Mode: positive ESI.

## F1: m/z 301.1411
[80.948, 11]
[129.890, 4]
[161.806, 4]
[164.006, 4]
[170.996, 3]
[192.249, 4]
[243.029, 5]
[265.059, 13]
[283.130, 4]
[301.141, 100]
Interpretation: Losses from the precursor: H2O to 283.130. Composition C16H22NaO4+; not identified further. Another ion of the same compound would help confirm this. RT = 361 s

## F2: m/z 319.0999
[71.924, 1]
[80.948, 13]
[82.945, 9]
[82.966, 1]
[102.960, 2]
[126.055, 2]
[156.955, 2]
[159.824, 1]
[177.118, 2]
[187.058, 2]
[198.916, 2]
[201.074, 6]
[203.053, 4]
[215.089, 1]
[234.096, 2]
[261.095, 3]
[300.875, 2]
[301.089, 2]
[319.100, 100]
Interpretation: Losses from the precursor: H2O to 301.089, C5H8O4 to 187.058. Likely formula C11H20O9 ([M+Na]+, ion C11H20NaO9+). RT = 358 s

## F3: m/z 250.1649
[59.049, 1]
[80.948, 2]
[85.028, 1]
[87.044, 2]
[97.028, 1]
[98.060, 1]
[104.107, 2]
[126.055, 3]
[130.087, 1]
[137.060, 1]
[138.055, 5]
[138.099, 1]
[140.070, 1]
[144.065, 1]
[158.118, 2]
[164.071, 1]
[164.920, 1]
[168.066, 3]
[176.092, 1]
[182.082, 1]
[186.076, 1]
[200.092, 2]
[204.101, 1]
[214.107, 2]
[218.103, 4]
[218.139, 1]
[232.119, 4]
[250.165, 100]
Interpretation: Losses from the precursor: CH4O to 218.139, C6H10O4 to 104.107. Small ions: 158.118 C8H16NO2+, 104.107 C5H14NO+, 87.044 C4H7O2+, 59.049 C3H7O+. RT = 357 s

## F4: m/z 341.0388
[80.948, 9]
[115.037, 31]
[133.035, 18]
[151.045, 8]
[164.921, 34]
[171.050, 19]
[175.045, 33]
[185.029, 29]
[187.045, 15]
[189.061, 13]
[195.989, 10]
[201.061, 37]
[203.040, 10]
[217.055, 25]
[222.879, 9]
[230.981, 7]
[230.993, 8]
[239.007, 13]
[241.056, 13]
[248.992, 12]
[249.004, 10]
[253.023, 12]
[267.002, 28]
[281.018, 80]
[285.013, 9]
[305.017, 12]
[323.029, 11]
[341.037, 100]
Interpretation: Losses from the precursor: H2O to 323.029, 2 H2O to 305.017, C2H4O2 to 281.018. RT = 356 s

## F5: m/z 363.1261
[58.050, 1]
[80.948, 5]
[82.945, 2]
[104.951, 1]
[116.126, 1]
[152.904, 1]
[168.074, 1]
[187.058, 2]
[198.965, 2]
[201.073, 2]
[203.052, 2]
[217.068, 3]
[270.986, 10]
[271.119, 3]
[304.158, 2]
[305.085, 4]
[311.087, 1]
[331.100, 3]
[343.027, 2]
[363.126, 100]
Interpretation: Losses from the precursor: CH4O to 331.100, C6H10O4 to 217.068, C6H10O5 to 201.073. Likely formula C13H24O10 ([M+Na]+, ion C13H24NaO10+). RT = 358 s

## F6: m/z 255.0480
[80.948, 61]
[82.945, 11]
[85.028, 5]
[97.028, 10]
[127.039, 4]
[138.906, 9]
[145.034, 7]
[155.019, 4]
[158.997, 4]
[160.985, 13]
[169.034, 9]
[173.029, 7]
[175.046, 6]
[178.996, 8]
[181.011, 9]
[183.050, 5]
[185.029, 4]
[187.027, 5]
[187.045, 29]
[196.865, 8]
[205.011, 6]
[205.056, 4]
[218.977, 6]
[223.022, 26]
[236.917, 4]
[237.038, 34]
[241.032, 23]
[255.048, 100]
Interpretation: Losses from the precursor: H2O to 237.038, CH4O to 223.022. Small ions: 127.039 C6H7O3+, 97.028 C5H5O2+, 85.028 C4H5O2+. RT = 360 s

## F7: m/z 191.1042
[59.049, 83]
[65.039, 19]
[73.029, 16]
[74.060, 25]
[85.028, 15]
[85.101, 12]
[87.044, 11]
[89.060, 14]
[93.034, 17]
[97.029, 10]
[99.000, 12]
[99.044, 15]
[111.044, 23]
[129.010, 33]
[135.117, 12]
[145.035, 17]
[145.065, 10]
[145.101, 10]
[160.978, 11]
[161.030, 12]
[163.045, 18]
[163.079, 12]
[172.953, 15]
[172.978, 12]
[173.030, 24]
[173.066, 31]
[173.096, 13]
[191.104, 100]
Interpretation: Ion formula probably C10H16NaO2+. RT = 353 s

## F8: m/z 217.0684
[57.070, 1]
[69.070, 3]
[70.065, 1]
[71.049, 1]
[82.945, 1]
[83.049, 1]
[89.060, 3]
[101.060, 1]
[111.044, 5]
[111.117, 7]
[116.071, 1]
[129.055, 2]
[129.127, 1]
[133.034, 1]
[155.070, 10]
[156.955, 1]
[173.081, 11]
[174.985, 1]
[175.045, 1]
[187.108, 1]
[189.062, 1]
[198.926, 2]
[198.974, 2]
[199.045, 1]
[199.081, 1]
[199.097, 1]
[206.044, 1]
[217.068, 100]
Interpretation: Ion formula probably C7H14NaO6+. May be an in-source fragment. RT = 357 s

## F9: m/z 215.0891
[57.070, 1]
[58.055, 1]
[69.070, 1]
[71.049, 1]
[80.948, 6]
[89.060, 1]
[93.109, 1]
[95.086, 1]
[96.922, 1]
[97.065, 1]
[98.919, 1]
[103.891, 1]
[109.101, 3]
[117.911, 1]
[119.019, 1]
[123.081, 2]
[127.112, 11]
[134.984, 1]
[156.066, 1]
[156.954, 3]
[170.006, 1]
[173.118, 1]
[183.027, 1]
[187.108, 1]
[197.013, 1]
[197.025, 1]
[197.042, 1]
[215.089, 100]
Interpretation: Ion formula probably C8H16NaO5+. This spectrum alone may not be enough to confirm it. RT = 360 s

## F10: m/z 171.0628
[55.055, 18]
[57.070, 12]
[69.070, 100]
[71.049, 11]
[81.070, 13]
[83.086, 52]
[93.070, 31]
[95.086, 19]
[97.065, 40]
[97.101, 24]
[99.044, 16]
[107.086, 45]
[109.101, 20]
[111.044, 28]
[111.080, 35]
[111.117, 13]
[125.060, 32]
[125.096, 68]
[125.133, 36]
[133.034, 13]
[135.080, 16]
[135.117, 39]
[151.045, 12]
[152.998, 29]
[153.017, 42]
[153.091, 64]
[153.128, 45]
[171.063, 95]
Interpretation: Likely formula C6H12O4 ([M+Na]+, ion C6H12NaO4+). RT = 356 s

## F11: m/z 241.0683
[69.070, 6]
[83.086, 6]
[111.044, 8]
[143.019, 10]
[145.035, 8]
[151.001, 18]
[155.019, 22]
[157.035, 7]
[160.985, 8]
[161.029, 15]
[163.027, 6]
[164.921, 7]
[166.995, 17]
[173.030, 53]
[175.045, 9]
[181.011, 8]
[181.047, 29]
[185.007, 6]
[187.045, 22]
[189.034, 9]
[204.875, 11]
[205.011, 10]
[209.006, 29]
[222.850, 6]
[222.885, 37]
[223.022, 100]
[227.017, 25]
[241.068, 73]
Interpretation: Losses from the precursor: C2H4O2 to 181.047. Composition C9H14NaO6+; not identified further. RT = 358 s

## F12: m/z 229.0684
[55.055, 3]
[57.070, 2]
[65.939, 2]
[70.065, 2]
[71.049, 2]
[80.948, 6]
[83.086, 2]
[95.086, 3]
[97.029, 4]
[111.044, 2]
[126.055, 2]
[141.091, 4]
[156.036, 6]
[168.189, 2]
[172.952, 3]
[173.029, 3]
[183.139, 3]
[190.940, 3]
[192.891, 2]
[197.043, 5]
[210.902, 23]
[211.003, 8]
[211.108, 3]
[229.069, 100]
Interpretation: Losses from the precursor: CH4O to 197.043. Composition C8H14NaO6+; not identified further. A better scan would help confirm this. RT = 361 s

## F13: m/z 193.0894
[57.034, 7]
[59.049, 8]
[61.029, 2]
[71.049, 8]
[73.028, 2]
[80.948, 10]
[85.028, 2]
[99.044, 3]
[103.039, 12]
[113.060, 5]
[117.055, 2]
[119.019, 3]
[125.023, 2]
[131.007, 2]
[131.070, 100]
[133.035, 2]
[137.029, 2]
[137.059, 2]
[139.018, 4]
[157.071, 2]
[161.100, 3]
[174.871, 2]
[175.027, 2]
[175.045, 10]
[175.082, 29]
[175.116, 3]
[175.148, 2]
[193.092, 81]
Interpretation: Small ions: 131.070 C6H11O3+, 103.039 C4H7O3+, 71.049 C4H7O+, 59.049 C3H7O+, 57.034 C3H5O+. Tentative formulas, best first: C8H17O3S+ 0.81. Top candidate: [M+H]+ of C8H16O3S. RT = 356 s

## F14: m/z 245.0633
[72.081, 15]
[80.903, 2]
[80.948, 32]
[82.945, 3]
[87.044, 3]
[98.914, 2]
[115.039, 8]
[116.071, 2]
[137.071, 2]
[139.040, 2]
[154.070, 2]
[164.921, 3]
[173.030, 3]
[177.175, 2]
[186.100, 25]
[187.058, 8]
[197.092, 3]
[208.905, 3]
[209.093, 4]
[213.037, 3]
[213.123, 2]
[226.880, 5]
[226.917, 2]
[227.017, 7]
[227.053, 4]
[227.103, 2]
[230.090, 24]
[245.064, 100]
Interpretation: Losses from the precursor: H2O to 227.053, CH4O to 213.037. Small ions: 137.071 C7H9N2O+, 115.039 C5H7O3+, 87.044 C4H7O2+. RT = 355 s

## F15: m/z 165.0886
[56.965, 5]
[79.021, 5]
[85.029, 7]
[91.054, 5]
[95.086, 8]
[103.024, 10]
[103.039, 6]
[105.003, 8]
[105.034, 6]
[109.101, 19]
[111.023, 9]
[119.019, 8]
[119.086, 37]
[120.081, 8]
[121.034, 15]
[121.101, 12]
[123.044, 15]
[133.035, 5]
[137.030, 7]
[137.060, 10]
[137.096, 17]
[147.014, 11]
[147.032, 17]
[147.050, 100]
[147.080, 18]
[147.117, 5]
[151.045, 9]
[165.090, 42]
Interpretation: Ion formula probably C10H13O2+. RT = 354 s

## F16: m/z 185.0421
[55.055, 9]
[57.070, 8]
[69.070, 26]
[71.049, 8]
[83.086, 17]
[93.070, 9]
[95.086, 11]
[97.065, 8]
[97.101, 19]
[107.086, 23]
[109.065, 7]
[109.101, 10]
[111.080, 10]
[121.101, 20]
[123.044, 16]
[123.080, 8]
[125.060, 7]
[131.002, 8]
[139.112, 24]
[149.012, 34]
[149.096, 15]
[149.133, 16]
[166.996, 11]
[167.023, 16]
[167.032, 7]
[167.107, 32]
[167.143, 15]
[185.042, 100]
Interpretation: Losses from the precursor: H2O to 167.032. Composition C6H10NaO5+; not identified further. RT = 357 s

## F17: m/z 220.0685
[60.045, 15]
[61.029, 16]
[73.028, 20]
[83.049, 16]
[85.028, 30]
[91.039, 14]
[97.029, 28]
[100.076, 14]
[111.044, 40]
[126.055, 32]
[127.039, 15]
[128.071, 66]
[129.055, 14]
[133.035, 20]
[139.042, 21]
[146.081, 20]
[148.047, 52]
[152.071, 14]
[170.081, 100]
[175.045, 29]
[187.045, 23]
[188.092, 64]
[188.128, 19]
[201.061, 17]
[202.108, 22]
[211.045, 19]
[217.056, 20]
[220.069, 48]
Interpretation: Small ions: 128.071 C6H10NO2+, 126.055 C6H8NO2+, 111.044 C6H7O2+, 97.029 C5H5O2+, 85.028 C4H5O2+. RT = 360 s

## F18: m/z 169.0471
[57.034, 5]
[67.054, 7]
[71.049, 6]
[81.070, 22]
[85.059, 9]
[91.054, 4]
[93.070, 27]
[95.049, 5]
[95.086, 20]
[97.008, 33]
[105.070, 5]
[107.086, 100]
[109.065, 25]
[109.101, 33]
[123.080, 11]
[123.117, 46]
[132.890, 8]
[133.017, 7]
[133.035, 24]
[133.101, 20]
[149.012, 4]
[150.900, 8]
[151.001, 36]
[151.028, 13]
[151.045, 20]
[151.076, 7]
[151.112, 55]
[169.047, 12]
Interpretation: Ion formula probably C6H10NaO4+. Some main peaks are unassigned, so the spectrum may be mixed. RT = 359 s

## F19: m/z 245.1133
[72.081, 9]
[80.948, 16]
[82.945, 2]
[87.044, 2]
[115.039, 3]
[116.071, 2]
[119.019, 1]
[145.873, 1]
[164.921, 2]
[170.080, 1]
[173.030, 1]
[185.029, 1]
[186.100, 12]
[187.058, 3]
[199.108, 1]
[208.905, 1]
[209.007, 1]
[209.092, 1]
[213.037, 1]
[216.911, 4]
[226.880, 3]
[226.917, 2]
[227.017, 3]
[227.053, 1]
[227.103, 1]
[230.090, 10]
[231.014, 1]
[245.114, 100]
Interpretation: Losses from the precursor: C5H7NO3 to 116.071. Composition C10H17N2O5+; not identified further. Likely class: Carboxylic acids and derivatives. RT = 358 s

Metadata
Source given for the study: environmental samples
Material: algae extract 15% in marine DOM
Method: laboratory 24
Extract: PPL solid-phase extraction
Project: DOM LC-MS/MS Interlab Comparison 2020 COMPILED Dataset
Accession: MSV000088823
